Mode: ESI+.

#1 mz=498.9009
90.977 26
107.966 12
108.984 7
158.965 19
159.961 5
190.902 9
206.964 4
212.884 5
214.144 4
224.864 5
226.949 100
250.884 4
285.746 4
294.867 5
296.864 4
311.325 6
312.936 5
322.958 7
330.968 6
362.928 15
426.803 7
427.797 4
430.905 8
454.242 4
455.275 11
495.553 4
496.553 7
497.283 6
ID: Likely inorganic or metal-containing ion. A better scan would help confirm this. Observed at 14.4 min.

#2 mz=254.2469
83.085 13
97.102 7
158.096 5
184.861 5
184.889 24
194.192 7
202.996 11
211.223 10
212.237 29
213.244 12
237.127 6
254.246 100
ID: Best ion formula, uncertain: C16H32NO+. Observed at 14.4 min.

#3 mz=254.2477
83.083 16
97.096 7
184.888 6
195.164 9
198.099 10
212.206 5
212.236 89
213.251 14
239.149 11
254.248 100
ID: Best ion formula, uncertain: C16H32NO+. Observed at 14.4 min.
Fragment ions: 212.236 C14H30N+ | 254.248 C16H32NO+ (precursor)
Possible structures for C16H31NO [M+H]+ (probability): N-[(Z)-tetradec-9-enyl]acetamide, CCCCC=CCCCCCCCCNC(C)=O 26% | none of these 74%

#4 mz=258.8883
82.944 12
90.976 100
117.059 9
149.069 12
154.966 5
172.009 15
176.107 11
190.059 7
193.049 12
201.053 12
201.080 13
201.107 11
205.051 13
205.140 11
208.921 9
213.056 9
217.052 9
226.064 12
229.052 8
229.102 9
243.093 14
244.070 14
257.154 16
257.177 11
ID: Probably not a sample metabolite as such: salt cluster ion, CH5O4Cl2Na3K+. A better scan would help confirm this. Observed at 14.5 min.

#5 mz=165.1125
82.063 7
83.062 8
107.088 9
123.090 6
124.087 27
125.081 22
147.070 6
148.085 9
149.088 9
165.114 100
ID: Best ion formula, uncertain: C8H13N4+. A better scan would help confirm this. Observed at 14.5 min.
Fragment ions: 83.062 C4H7N2+ | 123.090 C7H11N2+ | 124.087 C6H10N3+ | 125.081 C5H9N4+ | 165.114 C8H13N4+ (precursor)

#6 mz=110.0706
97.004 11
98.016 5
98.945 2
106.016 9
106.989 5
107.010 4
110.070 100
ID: Best ion formula, uncertain: C5H8N3+. A better scan would help confirm this. Observed at 14.5 min.

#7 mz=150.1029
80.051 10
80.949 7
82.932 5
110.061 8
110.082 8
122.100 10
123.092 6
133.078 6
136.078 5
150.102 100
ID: Ion C8H12N3+, likely [M+H]+ of C8H11N3; structure open. Observed at 14.5 min.

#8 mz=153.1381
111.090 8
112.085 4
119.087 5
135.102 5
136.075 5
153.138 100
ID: Composition C9H17N2+; not identified further. Observed at 14.5 min.

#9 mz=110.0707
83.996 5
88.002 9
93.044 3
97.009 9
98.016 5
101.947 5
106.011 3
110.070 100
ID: Composition C5H8N3+; not identified further. A better scan would help confirm this. Observed at 14.5 min.

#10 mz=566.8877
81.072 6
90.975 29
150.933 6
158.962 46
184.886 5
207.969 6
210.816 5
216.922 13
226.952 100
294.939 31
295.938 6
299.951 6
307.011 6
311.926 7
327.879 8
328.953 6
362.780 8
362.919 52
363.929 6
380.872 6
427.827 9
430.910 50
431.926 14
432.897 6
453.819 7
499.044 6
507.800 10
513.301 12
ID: Likely inorganic or metal-containing ion. Observed at 14.6 min.

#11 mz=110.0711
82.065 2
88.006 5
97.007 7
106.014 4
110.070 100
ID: Ion C5H8N3+, likely [M+H]+ of C5H7N3; structure open. Observed at 14.6 min.

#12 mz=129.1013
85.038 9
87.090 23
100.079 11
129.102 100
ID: Ion C6H13N2O+, likely [M+H]+ of C6H12N2O; structure open. A better scan would help confirm this. Observed at 14.6 min.
Fragment ions: 87.090 C4H11N2+ | 129.102 C6H13N2O+ (precursor)
Possible structures for C6H12N2O [M+H]+ (probability): 1-Acetylpiperazine, CC(=O)N1CCNCC1 11% | none of these 89%

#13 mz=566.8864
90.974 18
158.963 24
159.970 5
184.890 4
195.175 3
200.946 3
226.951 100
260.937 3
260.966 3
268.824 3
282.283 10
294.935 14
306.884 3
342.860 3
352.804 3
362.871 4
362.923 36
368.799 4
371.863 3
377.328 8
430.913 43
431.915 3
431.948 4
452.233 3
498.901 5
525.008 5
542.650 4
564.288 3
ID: Likely inorganic or metal-containing ion. Observed at 14.6 min.

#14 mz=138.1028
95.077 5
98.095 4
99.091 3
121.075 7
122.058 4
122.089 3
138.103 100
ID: Ion C7H12N3+, likely [M+H]+ of C7H11N3; structure open. Observed at 14.6 min.
Fragment ions: 98.095 C6H12N+ | 99.091 C5H11N2+ | 121.075 C7H9N2+ | 138.103 C7H12N3+ (precursor)
Possible structures (probability): 4-iminocyclohexene-1-carboximidamide, N=C1CC=C(C(=N)N)CC1 as [M+H]+ 11% | 4,5,6,7-tetrahydro-1H-indazol-5-amine, NC1CCc2[nH]ncc2C1 as [M+H]+ 5% | 4,6-dimethylpyridin-1-ium-1,2-diamine, Cc1cc(C)[n+](N)c(N)c1 as [M]+ 3% | none of these 81%

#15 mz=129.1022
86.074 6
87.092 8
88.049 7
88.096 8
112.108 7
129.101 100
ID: Ion C6H13N2O+, likely [M+H]+ of C6H12N2O; structure open. Observed at 14.6 min.

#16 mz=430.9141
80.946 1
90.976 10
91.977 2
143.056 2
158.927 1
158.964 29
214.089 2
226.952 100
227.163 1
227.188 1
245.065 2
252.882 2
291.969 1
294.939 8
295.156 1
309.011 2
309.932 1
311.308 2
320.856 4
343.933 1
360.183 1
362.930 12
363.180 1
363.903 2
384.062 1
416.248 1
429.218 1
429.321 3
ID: Likely inorganic or metal-containing ion. Observed at 14.6 min.

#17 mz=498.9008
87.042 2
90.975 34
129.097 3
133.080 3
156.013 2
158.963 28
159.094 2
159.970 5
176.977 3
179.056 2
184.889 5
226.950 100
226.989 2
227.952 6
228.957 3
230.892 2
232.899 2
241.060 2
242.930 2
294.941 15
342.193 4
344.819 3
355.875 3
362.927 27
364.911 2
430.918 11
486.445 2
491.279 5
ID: Likely inorganic or metal-containing ion. Observed at 14.6 min.

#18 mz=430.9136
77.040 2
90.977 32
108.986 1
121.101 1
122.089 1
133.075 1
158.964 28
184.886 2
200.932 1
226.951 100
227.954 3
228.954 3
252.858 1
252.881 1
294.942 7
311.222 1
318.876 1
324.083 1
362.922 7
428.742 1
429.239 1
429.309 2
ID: Likely inorganic or metal-containing ion. Observed at 14.6 min.

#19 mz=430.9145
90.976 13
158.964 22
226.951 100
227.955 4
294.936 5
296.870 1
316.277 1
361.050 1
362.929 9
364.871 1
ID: Likely inorganic or metal-containing ion. Observed at 14.6 min.

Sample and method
Species: Citrus sinensis
MS platform: maXis 4G
Preparation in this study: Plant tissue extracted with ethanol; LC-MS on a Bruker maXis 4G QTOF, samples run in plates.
Sample: strain: Hamlin; material: Roots
Title: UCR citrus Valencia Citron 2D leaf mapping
